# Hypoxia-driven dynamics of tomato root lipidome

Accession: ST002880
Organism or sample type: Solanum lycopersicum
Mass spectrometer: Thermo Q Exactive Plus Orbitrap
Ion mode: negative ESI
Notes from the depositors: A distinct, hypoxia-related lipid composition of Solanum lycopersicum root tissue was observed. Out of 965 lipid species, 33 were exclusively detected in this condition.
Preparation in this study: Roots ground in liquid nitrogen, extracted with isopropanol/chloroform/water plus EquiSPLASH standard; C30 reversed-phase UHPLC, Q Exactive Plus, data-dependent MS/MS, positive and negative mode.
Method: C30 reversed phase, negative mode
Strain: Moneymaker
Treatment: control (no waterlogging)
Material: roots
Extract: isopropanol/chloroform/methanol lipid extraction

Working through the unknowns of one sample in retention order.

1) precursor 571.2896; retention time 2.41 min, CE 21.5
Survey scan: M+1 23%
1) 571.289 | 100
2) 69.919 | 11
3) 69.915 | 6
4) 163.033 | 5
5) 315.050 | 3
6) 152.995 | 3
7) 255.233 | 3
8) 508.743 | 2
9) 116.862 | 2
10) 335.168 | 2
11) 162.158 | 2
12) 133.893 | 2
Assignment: Assigned ions: 255.233 C16H31O2-, 152.995 C3H6O5P-. Ion formula probably C25H48O12P-.

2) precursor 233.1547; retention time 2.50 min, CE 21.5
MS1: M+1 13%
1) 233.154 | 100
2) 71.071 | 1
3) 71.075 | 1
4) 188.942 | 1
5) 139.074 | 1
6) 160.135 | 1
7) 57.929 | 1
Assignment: Ion formula probably C15H21O2-. May be an in-source fragment.

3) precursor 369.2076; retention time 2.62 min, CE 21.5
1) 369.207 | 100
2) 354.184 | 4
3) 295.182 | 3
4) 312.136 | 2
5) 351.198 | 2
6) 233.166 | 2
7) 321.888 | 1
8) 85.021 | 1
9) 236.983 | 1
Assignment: Ion formula probably C23H29O4-. The spectrum may be mixed.

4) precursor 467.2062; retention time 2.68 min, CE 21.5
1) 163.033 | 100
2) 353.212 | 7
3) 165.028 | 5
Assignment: Ion formula probably C25H30F3O5-. This ion alone may not settle the call. Some main peaks are unassigned, so the spectrum may be mixed. The spectrum may be mixed.

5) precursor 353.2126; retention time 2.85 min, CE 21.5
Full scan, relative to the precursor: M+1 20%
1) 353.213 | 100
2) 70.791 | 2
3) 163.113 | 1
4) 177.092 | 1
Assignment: Fragments: 177.092 C11H13O2-, 163.113 C11H15O-. Ion C23H29O3-, likely [M-H]- of C23H30O3; structure open.

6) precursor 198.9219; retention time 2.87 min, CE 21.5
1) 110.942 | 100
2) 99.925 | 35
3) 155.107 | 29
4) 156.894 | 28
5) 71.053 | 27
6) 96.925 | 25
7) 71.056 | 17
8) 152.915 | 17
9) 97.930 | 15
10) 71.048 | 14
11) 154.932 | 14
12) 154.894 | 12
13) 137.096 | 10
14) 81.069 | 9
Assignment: Likely inorganic or metal-containing ion. Confidence 0.80. The spectrum may be mixed.

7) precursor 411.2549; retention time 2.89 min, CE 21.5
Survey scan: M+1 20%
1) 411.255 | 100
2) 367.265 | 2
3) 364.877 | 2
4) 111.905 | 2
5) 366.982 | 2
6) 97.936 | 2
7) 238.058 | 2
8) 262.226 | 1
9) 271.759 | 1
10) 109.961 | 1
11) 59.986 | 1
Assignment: Neutral losses: CO2 to 367.265. Ion formula probably C26H35O4-. A better scan would help confirm this.

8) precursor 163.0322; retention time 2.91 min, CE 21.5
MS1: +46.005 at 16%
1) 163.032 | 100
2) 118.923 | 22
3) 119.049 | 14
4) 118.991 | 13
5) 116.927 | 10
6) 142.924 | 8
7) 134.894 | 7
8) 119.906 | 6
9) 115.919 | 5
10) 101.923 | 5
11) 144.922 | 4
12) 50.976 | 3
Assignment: Likely inorganic or metal-containing ion. Confidence 0.80.

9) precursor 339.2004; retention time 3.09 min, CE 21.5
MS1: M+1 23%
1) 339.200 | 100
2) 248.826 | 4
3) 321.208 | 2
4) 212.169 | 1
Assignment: Ion formula probably C19H31O3S-. A better scan would help confirm this.

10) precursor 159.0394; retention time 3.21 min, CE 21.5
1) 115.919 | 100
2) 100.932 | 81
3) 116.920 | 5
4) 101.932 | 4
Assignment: Likely inorganic or metal-containing ion. Confidence 0.80. The spectrum may be mixed.

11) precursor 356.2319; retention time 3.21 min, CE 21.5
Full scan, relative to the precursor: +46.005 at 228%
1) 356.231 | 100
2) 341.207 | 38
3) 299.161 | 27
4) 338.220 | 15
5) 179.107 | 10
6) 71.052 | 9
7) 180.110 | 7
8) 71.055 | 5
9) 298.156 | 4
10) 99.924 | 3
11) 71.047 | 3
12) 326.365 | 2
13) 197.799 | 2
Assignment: Neutral losses: H2O to 338.220. Ion formula probably C23H31O3-. What was isolated is the M+1 isotope of that ion.

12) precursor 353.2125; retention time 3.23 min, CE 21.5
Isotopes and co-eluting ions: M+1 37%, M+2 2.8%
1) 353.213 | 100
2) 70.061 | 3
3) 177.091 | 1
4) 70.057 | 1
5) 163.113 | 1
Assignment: Assigned ions: 177.091 C11H13O2-, 163.113 C11H15O-. Ion formula probably C23H29O3-.

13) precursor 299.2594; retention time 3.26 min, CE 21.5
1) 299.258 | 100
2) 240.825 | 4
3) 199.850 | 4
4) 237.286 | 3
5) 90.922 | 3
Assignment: Composition C18H35O3-; not identified further. The spectrum may be mixed.

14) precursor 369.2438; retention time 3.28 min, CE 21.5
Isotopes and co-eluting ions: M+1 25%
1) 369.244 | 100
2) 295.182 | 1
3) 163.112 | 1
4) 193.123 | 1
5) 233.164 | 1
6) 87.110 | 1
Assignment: Peaks explained: 193.123 C12H17O2-, 163.112 C11H15O-. Ion formula probably C24H33O3-.

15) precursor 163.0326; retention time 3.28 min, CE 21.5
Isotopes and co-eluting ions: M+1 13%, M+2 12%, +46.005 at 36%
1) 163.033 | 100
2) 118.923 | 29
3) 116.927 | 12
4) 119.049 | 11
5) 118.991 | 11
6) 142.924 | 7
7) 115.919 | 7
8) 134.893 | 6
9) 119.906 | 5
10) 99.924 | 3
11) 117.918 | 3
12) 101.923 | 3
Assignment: Likely inorganic or metal-containing ion. Confidence 0.80.

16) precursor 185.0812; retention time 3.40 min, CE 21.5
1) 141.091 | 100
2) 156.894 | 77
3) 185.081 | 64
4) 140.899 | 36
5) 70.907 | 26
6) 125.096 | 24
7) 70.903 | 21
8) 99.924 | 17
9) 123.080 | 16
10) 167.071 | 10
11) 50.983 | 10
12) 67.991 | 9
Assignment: Neutral losses: H2O to 167.071, CO2 to 141.091. Formula: undetermined. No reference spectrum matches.

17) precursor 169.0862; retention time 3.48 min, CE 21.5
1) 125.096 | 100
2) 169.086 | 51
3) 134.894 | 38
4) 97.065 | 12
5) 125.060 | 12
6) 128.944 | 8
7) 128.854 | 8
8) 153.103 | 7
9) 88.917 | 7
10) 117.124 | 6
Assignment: Neutral losses: CO2 to 125.096. Formula: undetermined. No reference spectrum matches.

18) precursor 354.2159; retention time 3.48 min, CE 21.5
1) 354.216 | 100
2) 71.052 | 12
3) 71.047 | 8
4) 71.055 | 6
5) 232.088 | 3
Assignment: Composition C23H29O3-; not identified further. What was isolated is the M+1 isotope of that ion.

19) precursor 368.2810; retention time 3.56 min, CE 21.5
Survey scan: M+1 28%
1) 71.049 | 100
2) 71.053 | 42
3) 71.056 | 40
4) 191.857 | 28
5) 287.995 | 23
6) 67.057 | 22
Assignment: Ion formula probably C21H38NO4-. Some main peaks are unassigned, so the spectrum may be mixed.
